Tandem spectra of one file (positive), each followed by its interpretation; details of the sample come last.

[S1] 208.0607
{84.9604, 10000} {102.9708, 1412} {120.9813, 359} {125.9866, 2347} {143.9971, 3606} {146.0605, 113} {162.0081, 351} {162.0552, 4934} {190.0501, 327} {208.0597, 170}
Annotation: Ion C10H10NO4+, likely [M+H]+ of C10H9NO4; structure open. Much of the strong signal is not assigned to this ion. Eluted at 170 s.

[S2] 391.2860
{81.0705, 166} {85.0293, 208} {113.0239, 179} {145.1017, 528}[C11H13+] {149.0236, 10000}[C8H5O3+] {149.1327, 173} {159.1174, 283} {161.1324, 134} {167.0341, 1074}[C8H7O4+] {199.1483, 150} {201.1637, 138} {213.1630, 149} {215.1800, 158} {309.2579, 884}[C23H33+ (loss of CH6O4)] {319.2422, 166} {337.2530, 346} {355.2633, 1109}[C24H35O2+ (loss of 2 H2O)] {373.2746, 492}[C24H37O3+ (loss of H2O)]
Annotation: Tentatively 12-Ketolithocholic acid, CC(CCC(=O)O)C1CCC2C3CCC4CC(O)CCC4(C)C3CC(=O)C12C (C24H38O4, [M+H]+). Class: Steroids and steroid derivatives. Estimated probability 0.54. Eluted at 543 s.
Ranked candidates for C24H38O4 [M+H]+: 12-Ketolithocholic acid, CC(CCC(=O)O)C1CCC2C3CCC4CC(O)CCC4(C)C3CC(=O)C12C (54%); 3a,7k-chenodeoxy-cholic-acid, CC(CCC(=O)O)C1CCC2C3C(=O)CC4CC(O)CCC4(C)C3CCC12C (8%); 7beta-Hydroxy-12-oxo-5beta-cholan-24-oic Acid, CC(CCC(=O)O)C1CCC2C3C(O)CC4CCCCC4(C)C3CC(=O)C12C (7%); COC(=O)CC(C)C1CCC2C3C(O)CC4CC(=O)CCC4(C)C3CCC12C (5%); not listed (26%)

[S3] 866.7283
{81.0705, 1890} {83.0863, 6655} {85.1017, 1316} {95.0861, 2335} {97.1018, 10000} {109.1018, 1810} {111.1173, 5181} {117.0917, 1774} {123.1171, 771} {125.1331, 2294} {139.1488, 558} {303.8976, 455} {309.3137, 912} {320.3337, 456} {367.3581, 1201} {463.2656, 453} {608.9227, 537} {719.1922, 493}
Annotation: Small ions: 139.1488 C10H19+, 125.1331 C9H17+, 123.1171 C9H15+, 117.0917 C6H13O2+, 111.1173 C8H15+, 109.1018 C8H13+, 97.1018 C7H13+, 95.0861 C7H11+, 85.1017 C6H13+, 83.0863 C6H11+, 81.0705 C6H9+. Eluted at 563 s.

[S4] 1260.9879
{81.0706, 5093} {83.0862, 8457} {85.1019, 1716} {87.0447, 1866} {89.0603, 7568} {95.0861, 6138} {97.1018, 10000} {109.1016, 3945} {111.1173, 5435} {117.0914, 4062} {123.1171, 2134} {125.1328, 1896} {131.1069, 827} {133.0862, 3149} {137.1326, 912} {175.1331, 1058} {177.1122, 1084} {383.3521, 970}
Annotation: Small ions: 137.1326 C10H17+, 133.0862 C6H13O3+, 131.1069 C7H15O2+, 125.1328 C9H17+, 123.1171 C9H15+, 117.0914 C6H13O2+, 111.1173 C8H15+, 109.1016 C8H13+, 97.1018 C7H13+, 95.0861 C7H11+, 89.0603 C4H9O2+, 87.0447 C4H7O2+, 85.1019 C6H13+, 83.0862 C6H11+, 81.0706 C6H9+. Often a marker: 133.0862 (polyethylene glycol unit), 89.0603 (polyethylene glycol unit); isomers are possible. Eluted at 630 s.

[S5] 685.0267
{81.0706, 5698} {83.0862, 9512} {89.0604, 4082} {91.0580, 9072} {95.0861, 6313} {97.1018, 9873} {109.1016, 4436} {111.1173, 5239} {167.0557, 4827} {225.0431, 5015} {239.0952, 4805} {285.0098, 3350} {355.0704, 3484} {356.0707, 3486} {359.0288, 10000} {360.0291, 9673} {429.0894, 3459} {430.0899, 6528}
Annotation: Small ions: 111.1173 C8H15+, 109.1016 C8H13+, 97.1018 C7H13+, 95.0861 C7H11+, 89.0604 C4H9O2+, 83.0862 C6H11+, 81.0706 C6H9+. Often a marker: 89.0604 (polyethylene glycol unit); isomers are possible. Eluted at 809 s.

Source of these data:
Organism: Mus musculus
Instrument: Q Exactive
Preparation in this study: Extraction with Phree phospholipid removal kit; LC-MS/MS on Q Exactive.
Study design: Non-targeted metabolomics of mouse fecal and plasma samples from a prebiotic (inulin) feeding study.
Sample: material: plasma; treatment: inulin prebiotic; extract: Phree phospholipid removal kit
Dataset: Plasma and Fecal Samples
Tags: metabolomics, plasma
